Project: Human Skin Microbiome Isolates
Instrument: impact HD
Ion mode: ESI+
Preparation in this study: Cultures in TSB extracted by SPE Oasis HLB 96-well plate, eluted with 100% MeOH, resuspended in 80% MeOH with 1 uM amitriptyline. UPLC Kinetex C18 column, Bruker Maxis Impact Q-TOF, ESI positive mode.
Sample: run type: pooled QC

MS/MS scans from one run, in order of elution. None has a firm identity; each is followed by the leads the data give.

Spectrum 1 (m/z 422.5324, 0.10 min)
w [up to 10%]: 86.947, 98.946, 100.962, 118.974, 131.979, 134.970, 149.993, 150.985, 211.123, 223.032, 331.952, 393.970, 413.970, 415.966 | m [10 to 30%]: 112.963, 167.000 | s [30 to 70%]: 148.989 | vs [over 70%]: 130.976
Likely inorganic or metal-containing ion.

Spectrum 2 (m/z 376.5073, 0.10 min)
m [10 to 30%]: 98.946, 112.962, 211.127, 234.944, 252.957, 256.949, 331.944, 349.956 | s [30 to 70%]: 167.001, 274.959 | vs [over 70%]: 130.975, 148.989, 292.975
Likely inorganic or metal-containing ion.

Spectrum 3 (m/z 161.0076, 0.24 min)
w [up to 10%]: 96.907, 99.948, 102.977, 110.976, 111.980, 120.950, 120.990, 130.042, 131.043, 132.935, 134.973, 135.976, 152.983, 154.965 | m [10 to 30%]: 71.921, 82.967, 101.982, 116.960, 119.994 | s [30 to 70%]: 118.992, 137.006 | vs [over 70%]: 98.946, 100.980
Likely inorganic or metal-containing ion. A better scan would help confirm this.

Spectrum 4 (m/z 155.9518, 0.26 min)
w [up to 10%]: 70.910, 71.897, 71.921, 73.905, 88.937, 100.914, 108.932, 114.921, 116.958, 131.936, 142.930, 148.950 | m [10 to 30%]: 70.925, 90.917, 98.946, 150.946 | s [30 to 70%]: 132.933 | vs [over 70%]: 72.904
Likely inorganic or metal-containing ion.

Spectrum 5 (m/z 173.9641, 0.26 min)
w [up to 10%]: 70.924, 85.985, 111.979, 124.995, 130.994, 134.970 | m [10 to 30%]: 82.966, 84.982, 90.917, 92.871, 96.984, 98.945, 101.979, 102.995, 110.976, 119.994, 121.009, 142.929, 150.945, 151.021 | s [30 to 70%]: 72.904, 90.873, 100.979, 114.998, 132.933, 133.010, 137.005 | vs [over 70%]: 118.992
Likely inorganic or metal-containing ion.

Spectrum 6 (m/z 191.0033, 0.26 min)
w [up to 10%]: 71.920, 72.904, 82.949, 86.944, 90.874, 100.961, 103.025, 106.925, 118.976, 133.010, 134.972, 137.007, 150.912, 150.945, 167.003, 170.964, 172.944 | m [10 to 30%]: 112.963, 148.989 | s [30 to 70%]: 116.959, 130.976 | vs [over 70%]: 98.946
Likely inorganic or metal-containing ion.

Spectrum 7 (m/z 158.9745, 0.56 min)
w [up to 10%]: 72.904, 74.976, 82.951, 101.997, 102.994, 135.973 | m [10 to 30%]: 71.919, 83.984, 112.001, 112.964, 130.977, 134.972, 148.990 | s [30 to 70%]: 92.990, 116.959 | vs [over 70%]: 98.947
Likely inorganic or metal-containing ion.

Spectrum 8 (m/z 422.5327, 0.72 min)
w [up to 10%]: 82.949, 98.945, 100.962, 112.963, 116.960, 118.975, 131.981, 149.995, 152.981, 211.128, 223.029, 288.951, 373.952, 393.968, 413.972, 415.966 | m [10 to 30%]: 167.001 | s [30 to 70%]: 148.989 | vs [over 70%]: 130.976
Likely inorganic or metal-containing ion.

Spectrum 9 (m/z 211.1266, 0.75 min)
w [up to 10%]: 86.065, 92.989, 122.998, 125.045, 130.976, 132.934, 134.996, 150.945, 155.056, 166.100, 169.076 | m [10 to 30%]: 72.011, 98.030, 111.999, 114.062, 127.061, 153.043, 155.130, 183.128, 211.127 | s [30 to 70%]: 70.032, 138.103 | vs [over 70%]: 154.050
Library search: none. Formula: undetermined.

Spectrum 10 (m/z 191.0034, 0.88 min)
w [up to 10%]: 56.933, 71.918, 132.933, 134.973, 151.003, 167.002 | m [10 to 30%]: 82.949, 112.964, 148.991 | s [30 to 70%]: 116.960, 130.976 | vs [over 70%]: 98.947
Likely inorganic or metal-containing ion.

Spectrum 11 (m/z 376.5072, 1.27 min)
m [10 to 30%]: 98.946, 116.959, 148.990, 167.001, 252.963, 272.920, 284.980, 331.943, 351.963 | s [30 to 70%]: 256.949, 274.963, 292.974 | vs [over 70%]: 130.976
Likely inorganic or metal-containing ion.

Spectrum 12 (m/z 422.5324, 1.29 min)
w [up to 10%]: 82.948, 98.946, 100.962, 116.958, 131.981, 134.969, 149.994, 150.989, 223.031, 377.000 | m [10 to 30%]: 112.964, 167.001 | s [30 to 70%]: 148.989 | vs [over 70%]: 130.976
Likely inorganic or metal-containing ion.

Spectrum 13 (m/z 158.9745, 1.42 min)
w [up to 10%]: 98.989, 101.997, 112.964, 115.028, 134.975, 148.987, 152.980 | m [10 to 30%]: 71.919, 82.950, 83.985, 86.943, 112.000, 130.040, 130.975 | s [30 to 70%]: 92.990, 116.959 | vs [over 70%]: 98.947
Likely inorganic or metal-containing ion.

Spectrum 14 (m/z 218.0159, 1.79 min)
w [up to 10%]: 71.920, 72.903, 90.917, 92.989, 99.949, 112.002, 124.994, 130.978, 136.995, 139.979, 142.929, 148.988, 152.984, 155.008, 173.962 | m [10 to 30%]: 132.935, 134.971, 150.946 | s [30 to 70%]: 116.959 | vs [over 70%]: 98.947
Likely inorganic or metal-containing ion.

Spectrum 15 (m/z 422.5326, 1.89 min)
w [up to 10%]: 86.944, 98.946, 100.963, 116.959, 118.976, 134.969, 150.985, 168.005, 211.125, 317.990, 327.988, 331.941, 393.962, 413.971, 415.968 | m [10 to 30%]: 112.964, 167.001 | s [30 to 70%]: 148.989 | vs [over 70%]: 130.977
Likely inorganic or metal-containing ion.

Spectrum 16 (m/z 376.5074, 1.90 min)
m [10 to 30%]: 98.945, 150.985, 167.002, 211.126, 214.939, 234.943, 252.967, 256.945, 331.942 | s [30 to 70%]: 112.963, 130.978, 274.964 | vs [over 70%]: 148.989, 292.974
Likely inorganic or metal-containing ion.

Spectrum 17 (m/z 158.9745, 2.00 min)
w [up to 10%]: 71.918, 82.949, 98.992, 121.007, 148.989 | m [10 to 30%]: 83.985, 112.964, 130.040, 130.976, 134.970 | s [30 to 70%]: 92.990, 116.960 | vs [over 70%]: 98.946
Likely inorganic or metal-containing ion.

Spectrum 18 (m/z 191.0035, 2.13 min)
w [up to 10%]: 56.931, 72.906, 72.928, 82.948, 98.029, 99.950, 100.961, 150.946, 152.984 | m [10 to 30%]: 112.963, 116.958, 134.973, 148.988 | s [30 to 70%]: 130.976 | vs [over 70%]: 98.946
Likely inorganic or metal-containing ion.

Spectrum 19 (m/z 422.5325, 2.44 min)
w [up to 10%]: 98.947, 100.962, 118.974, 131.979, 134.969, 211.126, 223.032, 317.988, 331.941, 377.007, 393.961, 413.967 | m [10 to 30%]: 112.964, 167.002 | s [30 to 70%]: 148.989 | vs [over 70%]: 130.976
Likely inorganic or metal-containing ion.
